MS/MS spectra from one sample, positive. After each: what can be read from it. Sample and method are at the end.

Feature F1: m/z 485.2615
(129.102, 3)
(130.086, 10) = C6H12NO2+
(183.113, 3) = C9H15N2O2+
(211.144, 9) = C11H19N2O2+
(212.128, 3) = C11H18NO3+
(226.119, 2) = C10H16N3O3+
(239.139, 3) = C12H19N2O3+
(257.150, 25) = C12H21N2O4+
(275.160, 24) = C12H23N2O5+
(357.213, 3) = C16H29N4O5+
(442.278, 5)
(467.251, 15) = C22H35N4O7+
(468.253, 2)
(485.261, 100) = C22H37N4O8+ precursor
Assignment: Tentative composition C22H37N4O8+. Estimated probability 0.56. RT 38 s.

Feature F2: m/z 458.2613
(101.071, 22) = C4H9N2O+
(110.071, 27) = C5H8N3+
(129.102, 73)
(136.062, 25) = C5H6N5+
(147.113, 30) = C6H15N2O2+
(152.082, 34) = C7H10N3O+
(180.077, 68) = C8H10N3O2+
(183.149, 66) = C10H19N2O+
(211.144, 47) = C11H19N2O2+
(230.114, 68) = C9H16N3O4+
(231.098, 55) = C9H15N2O5+
(248.124, 38) = C9H18N3O5+
(339.203, 45) = C16H27N4O4+
(458.262, 100) = C20H36N5O7+ precursor
Assignment: Tentative composition C20H36N5O7+. Estimated probability 0.52. RT 41 s.

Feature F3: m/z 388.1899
(129.066, 4) = C5H9N2O2+
(129.102, 5)
(195.113, 12) = C10H15N2O2+
(212.103, 5) = C9H14N3O3+
(214.144, 30) = C11H20NO3+
(215.139, 3) = C10H19N2O3+
(239.114, 6)
(240.098, 11) = C10H14N3O4+
(243.116, 28) = C11H19N2O2S+
(260.143, 3) = C11H22N3O2S+
(322.177, 7) = C16H24N3O4+
(370.180, 27) = C17H28N3O4S+
(370.209, 9)
(388.191, 100) = C17H30N3O5S+ precursor
Assignment: Tentative composition C17H30N3O5S+. Estimated probability 0.54. RT 47 s.

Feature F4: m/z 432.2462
(129.102, 100)
(157.097, 7) = C7H13N2O2+
(185.092, 5) = C8H13N2O3+
(187.144, 7) = C9H19N2O2+
(201.087, 5) = C8H13N2O4+
(201.123, 4) = C9H17N2O3+
(215.139, 4) = C10H19N2O3+
(229.118, 4) = C10H17N2O4+
(242.187, 24) = C12H24N3O2+
(268.166, 5) = C13H22N3O3+
(276.156, 32) = C11H22N3O5+
(389.240, 27) = C17H33N4O6+
(415.219, 4) = C18H31N4O7+
(432.247, 5) = C18H34N5O7+ precursor
Assignment: Likely formula C18H33N5O7 ([M+H]+, ion C18H34N5O7+). Estimated probability 0.84. RT 61 s.

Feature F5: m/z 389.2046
(129.066, 31) = C5H9N2O2+
(129.102, 100)
(132.102, 77) = C6H14NO2+
(195.077, 22) = C9H11N2O3+
(196.133, 18) = C11H18NO2+
(201.087, 18) = C8H13N2O4+
(212.103, 50) = C9H14N3O3+
(213.087, 19) = C9H13N2O4+
(214.144, 78) = C11H20NO3+
(240.098, 88) = C10H14N3O4+
(241.082, 30) = C10H13N2O5+
(243.134, 26) = C11H19N2O4+
(258.109, 22) = C10H16N3O5+
(371.193, 58) = C16H27N4O6+
Assignment: [M+H]+ of C16H28N4O7; a weak lead is Glu-Gln-Ile, CCC(C)C(NC(=O)C(CCC(N)=O)NC(=O)C(N)CCC(=O)O)C(=O)O or something close to it. Estimated probability 0.50. RT 62 s.

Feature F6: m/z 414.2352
(101.071, 15) = C4H9N2O+
(129.102, 18)
(155.082, 27) = C7H11N2O2+
(170.093, 37) = C7H12N3O2+
(242.150, 13) = C11H20N3O3+
(243.134, 14) = C11H19N2O4+
(270.193, 23) = C12H24N5O2+
(283.140, 31) = C12H19N4O4+
(334.224, 18)
(360.203, 28) = C18H26N5O3+
(371.240, 21)
(378.214, 100) = C18H28N5O4+
(396.225, 13) = C18H30N5O5+
(414.234, 20) = C18H32N5O6+ precursor
Assignment: Likely formula C18H31N5O6 ([M+H]+, ion C18H32N5O6+). Estimated probability 0.81. RT 68 s.

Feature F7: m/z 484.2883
(110.071, 2) = C5H8N3+
(112.087, 2) = C5H10N3+
(115.087, 2) = C5H11N2O+
(129.102, 3)
(142.098, 3) = C6H12N3O+
(158.093, 6) = C6H12N3O2+
(175.119, 20) = C6H15N4O2+
(183.149, 2) = C10H19N2O+
(211.144, 2) = C11H19N2O2+
(257.161, 10) = C11H21N4O3+
(350.171, 2) = C17H24N3O5+
(364.198, 2) = C17H26N5O4+
(386.192, 2)
(484.288, 100) = C21H38N7O6+ precursor
Assignment: Likely formula C21H37N7O6 ([M+H]+, ion C21H38N7O6+). Estimated probability 0.75. RT 80 s.

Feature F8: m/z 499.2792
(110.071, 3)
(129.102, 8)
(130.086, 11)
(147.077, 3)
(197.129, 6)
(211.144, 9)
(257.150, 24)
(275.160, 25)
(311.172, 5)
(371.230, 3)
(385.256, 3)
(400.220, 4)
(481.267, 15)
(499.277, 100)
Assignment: Small ions: 147.077 C5H11N2O3+, 130.086 C6H12NO2+, 110.071 C5H8N3+. RT 88 s.

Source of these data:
Sample origin: Paraburkholderia sp. GV073
Instrument: Q Exactive
Study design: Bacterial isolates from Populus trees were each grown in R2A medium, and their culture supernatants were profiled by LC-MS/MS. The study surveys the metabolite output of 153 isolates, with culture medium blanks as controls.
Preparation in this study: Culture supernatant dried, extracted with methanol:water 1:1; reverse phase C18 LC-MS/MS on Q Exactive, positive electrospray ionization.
Extract: methanol-water (1:1)
Medium: R2A
Strain: Paraburkholderia sp. GV073
Material: culture supernatant
Method: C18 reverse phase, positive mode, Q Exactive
Title: Populus trees 153 microbial isolates
Tags: Populus tree, Plant-microbiome
